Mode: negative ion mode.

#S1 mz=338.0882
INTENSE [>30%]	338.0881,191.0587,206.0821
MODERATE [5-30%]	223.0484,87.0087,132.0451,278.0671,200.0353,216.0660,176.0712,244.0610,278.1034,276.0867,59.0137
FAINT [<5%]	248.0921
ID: Tentative composition C15H16NO8-. (p = 0.89). Energy setting: 27.5.
Assigned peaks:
- m/z 59.0137 C2H3O2-
- m/z 87.0087 C3H3O3-
- m/z 132.0451 C8H6NO-
- m/z 176.0712 C10H10NO2-
- m/z 191.0587 C10H9NO3-•
- m/z 200.0353 C11H6NO3-
- m/z 206.0821 C11H12NO3-
- m/z 223.0484 C10H9NO5-•
- m/z 244.0610 C13H10NO4- (C2H6O4 lost)
- m/z 278.0671 C13H12NO6- (C2H4O2 lost)
- m/z 338.0881 C15H16NO8- (precursor)

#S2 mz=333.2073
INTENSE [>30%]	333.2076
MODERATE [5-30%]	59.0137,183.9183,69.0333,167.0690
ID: Ion C20H29O4-, likely [M-H]- of C20H30O4; structure open. Energy setting: 27.5.

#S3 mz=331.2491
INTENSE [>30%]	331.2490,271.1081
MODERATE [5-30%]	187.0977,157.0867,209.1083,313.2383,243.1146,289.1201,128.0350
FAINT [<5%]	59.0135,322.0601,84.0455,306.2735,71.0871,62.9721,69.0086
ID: Ion C18H35O5-, likely [M-H]- of C18H36O5; structure open. Energy setting: 27.5.

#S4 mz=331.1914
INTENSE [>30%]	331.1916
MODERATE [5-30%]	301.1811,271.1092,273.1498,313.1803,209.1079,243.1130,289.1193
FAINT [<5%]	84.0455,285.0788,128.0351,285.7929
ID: The ion is C20H27O4-. Energy setting: 27.5.

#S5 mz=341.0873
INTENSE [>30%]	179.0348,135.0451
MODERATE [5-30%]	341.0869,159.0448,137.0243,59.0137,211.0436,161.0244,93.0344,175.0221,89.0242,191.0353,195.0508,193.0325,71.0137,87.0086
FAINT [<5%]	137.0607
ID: Likely Caffeic acid 3-glucoside, O=C(O)C=Cc1ccc(O)c(OC2OC(CO)C(O)C(O)C2O)c1 or a close isomer (C15H18O9, [M-H]-). Class: Organooxygen compounds. (p = 0.82). Energy setting: 27.5.
Assigned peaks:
- m/z 59.0137 C2H3O2-
- m/z 71.0137 C3H3O2-
- m/z 87.0086 C3H3O3-
- m/z 89.0242 C3H5O3-
- m/z 93.0344 C6H5O-
- m/z 135.0451 C8H7O2-
- m/z 137.0243 C7H5O3-
- m/z 137.0607 C8H9O2-
- m/z 159.0448 C10H7O2-
- m/z 161.0244 C9H5O3-
- m/z 179.0348 C9H7O4-
- m/z 191.0353 C10H7O4-
- m/z 195.0508 C6H11O7-
- m/z 341.0869 C15H17O9- (precursor)
Candidates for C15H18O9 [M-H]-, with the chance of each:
- Glucocaffeic acid, O=C(O)C=Cc1ccc(OC2OC(CO)C(O)C(O)C2O)c(O)c1 (10%)
- Caffeic acid hexoside, O=C(C=Cc1ccc(O)c(O)c1)OC1OC(CO)C(O)C(O)C1O (10%)
- Caffeic acid 3-glucoside, O=C(O)C=Cc1ccc(O)c(OC2OC(CO)C(O)C(O)C2O)c1 (6%)
- not listed (74%)

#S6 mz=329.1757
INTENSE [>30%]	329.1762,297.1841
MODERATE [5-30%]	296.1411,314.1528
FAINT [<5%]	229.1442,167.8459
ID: The ion is C20H25O4-. Energy setting: 27.5.

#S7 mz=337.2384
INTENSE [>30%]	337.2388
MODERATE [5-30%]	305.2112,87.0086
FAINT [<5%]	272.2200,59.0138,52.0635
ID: Low-mass fragments fit 87.0086 C3H3O3-, 59.0138 C2H3O2-. Energy setting: 27.5.

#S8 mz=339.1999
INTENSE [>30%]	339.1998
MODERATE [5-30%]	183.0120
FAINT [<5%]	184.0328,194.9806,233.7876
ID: Candidate ion formulas, none certain: C19H31O3S- 0.17. Energy setting: 27.5.

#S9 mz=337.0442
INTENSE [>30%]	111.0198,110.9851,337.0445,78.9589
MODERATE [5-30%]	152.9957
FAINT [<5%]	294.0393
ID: [M-H]- of C10H15N2O9P; best candidate, uncertain: COP(=O)(O)OCC1OC(n2ccc(=O)[nH]c2=O)C(O)C1O. Class: Pyrimidine nucleotides. (p = 0.68). Energy setting: 27.5.
Assigned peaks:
- m/z 78.9589 O3P-
- m/z 110.9851 CH4O4P-
- m/z 111.0198 C4H3N2O2-
- m/z 152.9957 C3H6O5P-
- m/z 294.0393 C9H13NO8P- (HNCO lost)
- m/z 337.0445 C10H14N2O9P- (precursor)
Candidates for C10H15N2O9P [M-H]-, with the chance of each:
- COP(=O)(O)OCC1OC(n2ccc(=O)[nH]c2=O)C(O)C1O (68%)
- not listed (32%)

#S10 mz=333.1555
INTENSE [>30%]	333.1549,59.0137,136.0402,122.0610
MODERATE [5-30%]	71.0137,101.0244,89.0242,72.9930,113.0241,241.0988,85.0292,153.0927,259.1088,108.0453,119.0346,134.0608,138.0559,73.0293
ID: Ion C15H25O8-, likely [M-H]- of C15H26O8; structure open. (p = 0.83). Energy setting: 27.5.
Assigned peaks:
- m/z 59.0137 C2H3O2-
- m/z 71.0137 C3H3O2-
- m/z 72.9930 C2HO3-
- m/z 73.0293 C3H5O2-
- m/z 85.0292 C4H5O2-
- m/z 89.0242 C3H5O3-
- m/z 101.0244 C4H5O3-
- m/z 113.0241 C5H5O3-
- m/z 119.0346 C4H7O4-
- m/z 153.0927 C9H13O2-
- m/z 333.1549 C15H25O8- (precursor)

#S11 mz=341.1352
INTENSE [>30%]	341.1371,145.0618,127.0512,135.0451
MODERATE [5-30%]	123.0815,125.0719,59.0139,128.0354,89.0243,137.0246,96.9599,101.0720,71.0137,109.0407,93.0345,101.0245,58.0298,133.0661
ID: Ion C15H21N2O7-, likely [M-H]- of C15H22N2O7; structure open. Class: Carboxylic acids and derivatives. (p = 0.80). Energy setting: 27.5.
Assigned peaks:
- m/z 58.0298 C2H4NO-
- m/z 59.0139 C2H3O2-
- m/z 71.0137 C3H3O2-
- m/z 89.0243 C3H5O3-
- m/z 93.0345 C6H5O-
- m/z 101.0245 C4H5O3-
- m/z 101.0720 C4H9N2O-
- m/z 109.0407 C5H5N2O-
- m/z 123.0815 C8H11O-
- m/z 125.0719 C6H9N2O-
- m/z 127.0512 C5H7N2O2-
- m/z 128.0354 C5H6NO3-
- m/z 133.0661 C9H9O-
- m/z 135.0451 C8H7O2-
- m/z 137.0246 C7H5O3-
- m/z 145.0618 C5H9N2O3-
- m/z 341.1371 C15H21N2O7- (precursor)

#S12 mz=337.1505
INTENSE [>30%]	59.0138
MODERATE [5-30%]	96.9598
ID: Tentative composition C14H25O9-. (p = 0.81). Energy setting: 27.5.
Assigned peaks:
- m/z 59.0138 C2H3O2-

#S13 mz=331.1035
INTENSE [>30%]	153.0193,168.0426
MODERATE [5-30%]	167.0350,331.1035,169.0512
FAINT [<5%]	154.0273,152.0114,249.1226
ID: Tentatively Koaburaside, COc1cc(OC2OC(CO)C(O)C(O)C2O)cc(OC)c1O or a related isomer (C14H20O9, [M-H]-). Class: Organooxygen compounds. (p = 0.52). Energy setting: 27.5.
Assigned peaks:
- m/z 153.0193 C7H5O4-
- m/z 167.0350 C8H7O4-
- m/z 168.0426 C8H8O4-•
- m/z 169.0512 C8H9O4-
- m/z 331.1035 C14H19O9- (precursor)
Candidates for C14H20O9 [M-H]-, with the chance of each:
- Koaburaside, COc1cc(OC2OC(CO)C(O)C(O)C2O)cc(OC)c1O (41%)
- Leonuriside A, COc1cc(O)cc(OC)c1OC1OC(CO)C(O)C(O)C1O (7%)
- not listed (52%)

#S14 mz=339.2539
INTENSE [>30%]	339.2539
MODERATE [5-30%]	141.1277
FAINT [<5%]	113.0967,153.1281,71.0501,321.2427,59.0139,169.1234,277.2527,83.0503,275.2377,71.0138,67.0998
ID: The ion is C20H35O4-. (p = 0.99). Energy setting: 27.5.
Assigned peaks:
- m/z 59.0139 C2H3O2-
- m/z 71.0138 C3H3O2-
- m/z 71.0501 C4H7O-
- m/z 83.0503 C5H7O-
- m/z 113.0967 C7H13O-
- m/z 153.1281 C10H17O-
- m/z 169.1234 C10H17O2-
- m/z 275.2377 C19H31O- (CH2O2 + H2O lost)
- m/z 339.2539 C20H35O4- (precursor)

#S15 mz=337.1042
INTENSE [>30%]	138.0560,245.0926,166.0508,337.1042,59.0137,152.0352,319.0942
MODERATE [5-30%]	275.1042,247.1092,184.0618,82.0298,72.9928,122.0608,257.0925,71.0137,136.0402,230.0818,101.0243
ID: Tentative composition C15H17N2O7-. (p = 0.84). Energy setting: 27.5.
Assigned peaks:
- m/z 59.0137 C2H3O2-
- m/z 71.0137 C3H3O2-
- m/z 72.9928 C2HO3-
- m/z 82.0298 C4H4NO-
- m/z 101.0243 C4H5O3-
- m/z 122.0608 C7H8NO-
- m/z 136.0402 C7H6NO2-
- m/z 138.0560 C7H8NO2-
- m/z 152.0352 C7H6NO3-
- m/z 166.0508 C8H8NO3-
- m/z 184.0618 C8H10NO4-
- m/z 230.0818 C13H12NO3-
- m/z 247.1092 C13H15N2O3- (C2H2O4 lost)
- m/z 275.1042 C14H15N2O4- (CH2O3 lost)
- m/z 319.0942 C15H15N2O6- (H2O lost)
- m/z 337.1042 C15H17N2O7- (precursor)

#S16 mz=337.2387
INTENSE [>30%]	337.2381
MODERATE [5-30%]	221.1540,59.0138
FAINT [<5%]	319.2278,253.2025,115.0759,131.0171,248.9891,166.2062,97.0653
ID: Ion C20H33O4-, likely [M-H]- of C20H34O4; structure open. Energy setting: 27.5.

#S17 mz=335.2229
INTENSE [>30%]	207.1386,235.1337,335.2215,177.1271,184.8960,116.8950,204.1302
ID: The ion is C20H31O4-. Energy setting: 27.5.

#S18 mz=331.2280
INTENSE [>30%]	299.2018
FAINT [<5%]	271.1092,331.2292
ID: Ion C21H31O3-, likely [M-H]- of C21H32O3; structure open. (p = 0.80). Energy setting: 27.5.
Assigned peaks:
- m/z 299.2018 C20H27O2- (CH4O lost)
- m/z 331.2292 C21H31O3- (precursor)
Candidates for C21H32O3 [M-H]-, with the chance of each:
- COC1CC2C(=CCC3C(C)(C(=O)O)CCCC23C)C=C1C(C)C (11%)
- Methoxycoronarin D, C=C1CCC2C(C)(C)CCCC2(C)C1CC=C1CC(OC)OC1=O (4%)
- not listed (85%)

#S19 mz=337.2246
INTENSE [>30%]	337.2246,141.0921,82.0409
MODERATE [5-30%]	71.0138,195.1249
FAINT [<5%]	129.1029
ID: Candidate ion formulas, none certain: C17H29N4O3- 0.76. If C17H29N4O3-: fragment formulas: 195.1249 C9H15N4O-, 141.0921 C8H13O2-, 129.1029 C6H13N2O-, 82.0409 C3H4N3-, 71.0138 C3H3O2-. Energy setting: 27.5.

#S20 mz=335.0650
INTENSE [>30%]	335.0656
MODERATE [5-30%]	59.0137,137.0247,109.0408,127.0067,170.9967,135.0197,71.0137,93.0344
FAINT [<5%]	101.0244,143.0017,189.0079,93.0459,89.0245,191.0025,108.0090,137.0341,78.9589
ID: Precursor loses C6H10O4 to 189.0079. Candidate ion formulas, none certain: C11H16N2O8P- 0.77. If right, neutral C11H17N2O8P, [M-H]-. If C11H16N2O8P-: peaks explained: 189.0079 C5H6N2O4P-, 170.9967 C5H4N2O3P-, 137.0247 C7H5O3-, 109.0408 C5H5N2O-, 101.0244 C4H5O3-, 93.0459 C5H5N2-, 93.0344 C6H5O-, 89.0245 C3H5O3-, 78.9589 O3P-, 71.0137 C3H3O2-, 59.0137 C2H3O2-. Energy setting: 27.5.

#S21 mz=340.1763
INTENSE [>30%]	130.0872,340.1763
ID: Ion C17H26NO6-, likely [M-H]- of C17H27NO6; structure open. (p = 0.72). Energy setting: 27.5.
Assigned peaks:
- m/z 130.0872 C6H12NO2-
- m/z 340.1763 C17H26NO6- (precursor)

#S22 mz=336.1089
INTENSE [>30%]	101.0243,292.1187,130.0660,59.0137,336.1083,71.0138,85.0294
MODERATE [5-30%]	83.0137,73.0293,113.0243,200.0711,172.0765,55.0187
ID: Tentatively N-glucopyranosyl indole-3-acetic acid, O=C(O)Cc1cn(C2OC(CO)C(O)C(O)C2O)c2ccccc12 or a related isomer (C16H19NO7, [M-H]-). (p = 0.52). Energy setting: 27.5.
Assigned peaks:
- m/z 55.0187 C3H3O-
- m/z 59.0137 C2H3O2-
- m/z 71.0138 C3H3O2-
- m/z 73.0293 C3H5O2-
- m/z 83.0137 C4H3O2-
- m/z 85.0294 C4H5O2-
- m/z 101.0243 C4H5O3-
- m/z 113.0243 C5H5O3-
- m/z 130.0660 C9H8N-
- m/z 172.0765 C11H10NO-
- m/z 200.0711 C12H10NO2-
- m/z 292.1187 C15H18NO5- (CO2 lost)
- m/z 336.1083 C16H18NO7- (precursor)
Candidates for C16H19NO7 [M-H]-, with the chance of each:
- N-glucopyranosyl indole-3-acetic acid, O=C(O)Cc1cn(C2OC(CO)C(O)C(O)C2O)c2ccccc12 (41%)
- not listed (59%)

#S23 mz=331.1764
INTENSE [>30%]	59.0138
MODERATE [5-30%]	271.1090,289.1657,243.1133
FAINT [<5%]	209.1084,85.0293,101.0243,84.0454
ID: Candidate ion formulas, none certain: C16H27O7- 0.82. If right, neutral C16H28O7, [M-H]-. If C16H27O7-: peaks explained: 289.1657 C14H25O6-, 101.0243 C4H5O3-, 85.0293 C4H5O2-, 59.0138 C2H3O2-. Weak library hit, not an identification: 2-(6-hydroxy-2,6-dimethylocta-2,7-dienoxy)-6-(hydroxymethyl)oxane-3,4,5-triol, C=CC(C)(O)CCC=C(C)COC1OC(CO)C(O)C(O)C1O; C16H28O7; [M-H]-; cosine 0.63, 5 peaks. Energy setting: 27.5.

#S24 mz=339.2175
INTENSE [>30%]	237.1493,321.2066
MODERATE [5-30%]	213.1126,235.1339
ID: Ion C19H31O5-, likely [M-H]- of C19H32O5; structure open. (p = 0.72). Energy setting: 27.5.
Assigned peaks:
- m/z 235.1339 C14H19O3-
- m/z 237.1493 C14H21O3-
- m/z 321.2066 C19H29O4- (H2O lost)

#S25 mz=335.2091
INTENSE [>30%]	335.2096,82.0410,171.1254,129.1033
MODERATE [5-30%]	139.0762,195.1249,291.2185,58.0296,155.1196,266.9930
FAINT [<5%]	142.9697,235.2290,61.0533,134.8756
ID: Tentative composition C17H27N4O3-. (p = 0.73). Energy setting: 27.5.
Assigned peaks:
- m/z 58.0296 C2H4NO-
- m/z 82.0410 C3H4N3-
- m/z 129.1033 C6H13N2O-
- m/z 139.0762 C8H11O2-
- m/z 155.1196 C8H15N2O-
- m/z 171.1254 C7H15N4O-
- m/z 195.1249 C9H15N4O-
- m/z 291.2185 C16H27N4O- (CO2 lost)
- m/z 335.2096 C17H27N4O3- (precursor)

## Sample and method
Study organism: Selaginella moellendorffii
MS platform: Q Exactive
Data set: Reference metabolome of Selaginella moellendorffii, several tissues, redundant spectra removed
